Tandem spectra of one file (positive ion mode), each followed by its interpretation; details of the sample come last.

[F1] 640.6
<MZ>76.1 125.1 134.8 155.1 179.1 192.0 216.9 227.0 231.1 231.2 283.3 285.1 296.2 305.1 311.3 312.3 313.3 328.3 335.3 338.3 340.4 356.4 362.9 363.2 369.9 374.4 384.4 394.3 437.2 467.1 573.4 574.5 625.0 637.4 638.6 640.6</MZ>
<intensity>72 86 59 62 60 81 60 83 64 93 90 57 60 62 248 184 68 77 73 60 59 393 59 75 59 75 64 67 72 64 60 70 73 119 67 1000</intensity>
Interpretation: Ion formula probably C40H82NO4+. RT 11.3 min.

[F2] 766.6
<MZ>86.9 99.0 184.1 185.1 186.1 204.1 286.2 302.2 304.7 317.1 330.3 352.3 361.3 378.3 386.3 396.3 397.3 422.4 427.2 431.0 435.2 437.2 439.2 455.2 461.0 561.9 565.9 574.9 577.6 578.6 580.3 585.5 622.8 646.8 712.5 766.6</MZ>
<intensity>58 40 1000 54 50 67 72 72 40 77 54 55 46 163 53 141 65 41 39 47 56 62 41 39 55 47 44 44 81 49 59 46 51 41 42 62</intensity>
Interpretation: Ion formula probably C44H81NO7P+. Confidence 0.82. RT 6.2 min.

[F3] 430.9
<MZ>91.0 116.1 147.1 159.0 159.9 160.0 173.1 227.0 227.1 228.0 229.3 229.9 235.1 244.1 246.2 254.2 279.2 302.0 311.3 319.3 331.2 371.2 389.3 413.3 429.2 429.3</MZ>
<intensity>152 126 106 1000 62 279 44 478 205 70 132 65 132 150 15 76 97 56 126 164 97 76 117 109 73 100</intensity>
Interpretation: Likely inorganic or metal-containing ion. A better scan would help confirm this. Confidence 0.56. RT 12.4 min.

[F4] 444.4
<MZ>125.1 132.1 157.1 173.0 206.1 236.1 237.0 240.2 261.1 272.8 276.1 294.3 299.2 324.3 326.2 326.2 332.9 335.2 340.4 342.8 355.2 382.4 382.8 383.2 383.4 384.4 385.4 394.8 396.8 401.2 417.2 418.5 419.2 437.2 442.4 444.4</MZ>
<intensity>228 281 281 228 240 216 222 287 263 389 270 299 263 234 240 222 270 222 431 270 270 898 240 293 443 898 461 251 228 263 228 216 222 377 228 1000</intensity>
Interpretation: Ion formula probably C26H54NO4+. A better scan would help confirm this. RT 6.5 min.

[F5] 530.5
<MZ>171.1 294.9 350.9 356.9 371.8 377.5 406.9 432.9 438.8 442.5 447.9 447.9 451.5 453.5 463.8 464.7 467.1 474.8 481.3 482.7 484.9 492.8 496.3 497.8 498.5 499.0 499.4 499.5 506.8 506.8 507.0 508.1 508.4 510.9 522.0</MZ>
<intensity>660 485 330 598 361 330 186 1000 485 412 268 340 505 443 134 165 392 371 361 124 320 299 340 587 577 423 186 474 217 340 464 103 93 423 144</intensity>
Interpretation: Likely inorganic or metal-containing ion. Confidence 0.65. RT 13.5 min.

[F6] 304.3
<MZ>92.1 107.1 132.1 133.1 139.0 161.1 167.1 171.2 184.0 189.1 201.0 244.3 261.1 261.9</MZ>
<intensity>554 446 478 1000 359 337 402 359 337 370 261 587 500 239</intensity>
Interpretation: Ion formula probably C20H34NO+. A better scan would help confirm this. RT 7.6 min.

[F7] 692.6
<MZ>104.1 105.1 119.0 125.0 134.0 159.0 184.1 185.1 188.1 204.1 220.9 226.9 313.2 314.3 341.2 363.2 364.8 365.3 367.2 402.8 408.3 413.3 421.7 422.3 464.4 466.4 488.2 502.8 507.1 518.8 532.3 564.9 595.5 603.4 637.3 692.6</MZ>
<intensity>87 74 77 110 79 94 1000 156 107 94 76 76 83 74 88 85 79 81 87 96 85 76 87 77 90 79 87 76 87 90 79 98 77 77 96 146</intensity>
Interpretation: Likely the lipid PC O-30:0 (C38H78NO7P, [M+H]+). Confidence 0.74. RT 7.6 min.

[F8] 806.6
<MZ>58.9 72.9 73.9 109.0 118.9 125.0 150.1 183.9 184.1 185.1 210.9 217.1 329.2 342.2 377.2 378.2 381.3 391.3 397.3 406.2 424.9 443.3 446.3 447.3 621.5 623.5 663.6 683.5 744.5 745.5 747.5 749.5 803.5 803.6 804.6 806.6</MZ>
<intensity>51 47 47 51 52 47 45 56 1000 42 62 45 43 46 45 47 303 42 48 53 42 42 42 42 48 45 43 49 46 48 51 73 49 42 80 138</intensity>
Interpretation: Ion formula probably C47H85NO7P+. RT 8.4 min.

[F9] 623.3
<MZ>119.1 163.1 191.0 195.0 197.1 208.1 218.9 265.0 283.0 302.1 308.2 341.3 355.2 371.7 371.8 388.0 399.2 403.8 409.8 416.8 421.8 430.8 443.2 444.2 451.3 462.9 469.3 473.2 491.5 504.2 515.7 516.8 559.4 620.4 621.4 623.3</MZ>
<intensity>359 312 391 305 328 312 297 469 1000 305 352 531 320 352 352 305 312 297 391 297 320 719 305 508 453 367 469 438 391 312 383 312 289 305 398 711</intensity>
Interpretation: Composition C27H53NaO12P+; not identified further. A better scan would help confirm this. RT 6.8 min.

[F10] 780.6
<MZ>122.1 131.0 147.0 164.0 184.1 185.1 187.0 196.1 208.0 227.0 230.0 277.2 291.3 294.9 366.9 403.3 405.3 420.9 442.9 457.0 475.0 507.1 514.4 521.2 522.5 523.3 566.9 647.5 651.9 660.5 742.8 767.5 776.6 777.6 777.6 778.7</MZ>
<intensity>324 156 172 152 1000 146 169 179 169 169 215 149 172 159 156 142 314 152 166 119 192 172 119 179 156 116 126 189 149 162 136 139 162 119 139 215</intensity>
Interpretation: Ion formula probably C45H83NO7P+. RT 11.4 min.

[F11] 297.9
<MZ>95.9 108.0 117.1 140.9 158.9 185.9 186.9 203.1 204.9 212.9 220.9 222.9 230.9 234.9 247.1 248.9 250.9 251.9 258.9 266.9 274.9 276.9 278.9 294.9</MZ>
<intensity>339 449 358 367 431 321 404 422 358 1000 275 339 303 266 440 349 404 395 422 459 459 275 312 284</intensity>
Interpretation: Likely inorganic or metal-containing ion. Confidence 0.65. RT 13.6 min.

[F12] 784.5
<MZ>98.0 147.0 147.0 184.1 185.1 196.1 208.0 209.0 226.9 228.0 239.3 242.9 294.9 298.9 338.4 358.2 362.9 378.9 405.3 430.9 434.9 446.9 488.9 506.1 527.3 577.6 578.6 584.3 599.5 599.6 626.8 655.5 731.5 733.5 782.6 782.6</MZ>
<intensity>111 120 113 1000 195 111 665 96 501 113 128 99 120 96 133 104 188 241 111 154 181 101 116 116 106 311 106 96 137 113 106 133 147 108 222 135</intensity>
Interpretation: Ion formula probably C43H79NO9P+. RT 13.1 min.

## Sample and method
Study organism: Bryozoan and Tunicates
Mass spectrometer: maXis
Preparation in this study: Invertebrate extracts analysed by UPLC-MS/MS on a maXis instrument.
Study design: Extracts of bryozoan and tunicate invertebrates from a reef were profiled by UPLC-MS/MS for molecular networking.
Material: invertebrate extract (bryozoan or tunicate)
Method: UPLC-MS/MS, maXis
Dataset: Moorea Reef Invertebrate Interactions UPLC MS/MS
